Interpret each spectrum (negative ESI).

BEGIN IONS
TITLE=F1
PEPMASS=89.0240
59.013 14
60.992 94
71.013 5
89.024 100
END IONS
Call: [M-H]- of C3H6O3; probably Dihydroxyacetone, O=C(CO)CO or a near isomer. Estimated probability 0.72. The spectrum may be mixed. Retention time: 8.7 min. Energy setting: 40.
Chance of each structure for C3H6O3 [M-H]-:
  Dihydroxyacetone, O=C(CO)CO (0.32)
  Lactic acid, CC(O)C(=O)O (0.15)
  3-hydroxypropionic acid, O=C(O)CCO (0.07)
  other (0.46)
Peaks:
  59.013: C2H3O2-
  60.992: CHO3-
  71.013: C3H3O2-
  89.024: C3H5O3- (precursor)

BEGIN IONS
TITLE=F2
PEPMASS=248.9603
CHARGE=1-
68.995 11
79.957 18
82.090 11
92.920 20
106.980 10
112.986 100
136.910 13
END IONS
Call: Reads as inorganic or metal-containing ion. This scan alone may not settle the call. Estimated probability 0.78. Retention time: 8.7 min. Energy setting: 40.

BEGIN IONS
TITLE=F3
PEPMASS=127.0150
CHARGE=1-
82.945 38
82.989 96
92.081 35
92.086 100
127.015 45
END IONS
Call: Reads as inorganic or metal-containing ion. This scan alone may not settle the call. Estimated probability 0.77. The spectrum may be mixed. Retention time: 8.7 min. Energy setting: 40.

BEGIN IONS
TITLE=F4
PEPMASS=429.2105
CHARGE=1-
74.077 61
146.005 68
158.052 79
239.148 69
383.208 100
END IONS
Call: Ion formula probably C19H34NaO9-. Another ion of the same compound would help confirm this. Some main peaks are unassigned, so the spectrum may be mixed. Retention time: 8.7 min. Energy setting: 40.

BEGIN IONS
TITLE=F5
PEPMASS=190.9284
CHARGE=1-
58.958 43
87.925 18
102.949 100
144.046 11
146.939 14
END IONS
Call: Reads as inorganic or metal-containing ion. Estimated probability 0.80. Retention time: 8.6 min. Energy setting: 40.

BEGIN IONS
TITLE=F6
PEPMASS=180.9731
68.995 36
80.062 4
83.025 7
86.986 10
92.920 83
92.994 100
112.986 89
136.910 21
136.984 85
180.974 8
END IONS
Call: [M-H+HCOONa]- of C2HF3O2; best candidate, uncertain: Trifluoroacetic acid, O=C(O)C(F)(F)F. Another ion of the same compound would help confirm this. Estimated probability 0.67. Retention time: 8.7 min. Energy setting: 40.
Peaks:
  68.995: CF3-
  86.986: CHFNaO2-
  112.986: C2F3O2-
  136.984: C2HF3NaO2-
  180.974: C3HF3NaO4- (precursor)

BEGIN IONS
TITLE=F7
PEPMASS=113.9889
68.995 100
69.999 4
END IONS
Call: Likely Trifluoroacetic acid, O=C(O)C(F)(F)F (C2HF3O2, [M-H]-). Class: Carboxylic acids and derivatives. What was isolated is the M+1 isotope of that ion. Estimated probability 0.77. Retention time: 8.7 min. Energy setting: 40.

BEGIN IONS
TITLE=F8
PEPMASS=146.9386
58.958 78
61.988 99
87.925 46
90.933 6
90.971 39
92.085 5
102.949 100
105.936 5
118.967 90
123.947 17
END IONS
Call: Reads as inorganic or metal-containing ion. Estimated probability 0.80. Retention time: 8.7 min. Energy setting: 40.

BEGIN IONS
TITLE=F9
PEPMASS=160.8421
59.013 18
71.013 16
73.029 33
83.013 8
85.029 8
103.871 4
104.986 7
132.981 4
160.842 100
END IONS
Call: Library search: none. No formula scored well. Retention time: 8.7 min. Energy setting: 40.

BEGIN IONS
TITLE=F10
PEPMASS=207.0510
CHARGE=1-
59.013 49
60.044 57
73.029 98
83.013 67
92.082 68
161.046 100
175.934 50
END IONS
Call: The ion is C7H11O7-. This scan alone may not settle the call. Estimated probability 0.95. Retention time: 8.7 min. Energy setting: 40.
Peaks:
  59.013: C2H3O2-
  73.029: C3H5O2-
  83.013: C4H3O2-
  161.046: C6H9O5-

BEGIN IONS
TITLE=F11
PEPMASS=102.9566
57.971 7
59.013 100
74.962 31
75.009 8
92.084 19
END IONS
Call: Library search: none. No formula scored well. Neutral losses: CO to 74.962. Retention time: 8.7 min. Energy setting: 40.

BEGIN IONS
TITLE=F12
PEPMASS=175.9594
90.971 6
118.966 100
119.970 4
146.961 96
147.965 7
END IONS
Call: Reads as inorganic or metal-containing ion. Estimated probability 0.80. Retention time: 8.7 min. Energy setting: 40.

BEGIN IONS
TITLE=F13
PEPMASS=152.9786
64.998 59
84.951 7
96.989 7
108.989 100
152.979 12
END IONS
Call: Reads as inorganic or metal-containing ion. Estimated probability 0.80. Retention time: 8.7 min. Energy setting: 40.

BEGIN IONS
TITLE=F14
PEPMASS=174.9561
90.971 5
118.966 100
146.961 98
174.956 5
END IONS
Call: Probably not a sample metabolite as such: calcium adduct ion, CaC3H3O6-. Estimated probability 0.89. Retention time: 8.7 min. Energy setting: 40.

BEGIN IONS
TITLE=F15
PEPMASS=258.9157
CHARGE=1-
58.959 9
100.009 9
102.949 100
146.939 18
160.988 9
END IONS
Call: Reads as inorganic or metal-containing ion. Estimated probability 0.80. Retention time: 8.6 min. Energy setting: 40.

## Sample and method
Sample origin: Canis lupus familiaris
MS platform: Thermo Q Exactive Orbitrap
Preparation in this study: Serum (100 µL) precipitated with 8:1:1 acetonitrile:methanol:acetone, dried, reconstituted in 0.1% formic acid; reversed-phase C18-PFP UHPLC, Q Exactive Orbitrap, positive and negative ESI separate injections.
Sample: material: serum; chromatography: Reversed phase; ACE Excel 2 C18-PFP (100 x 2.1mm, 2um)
Dataset: Canine Diabetes - Preliminary Evaluation of Testing Methods
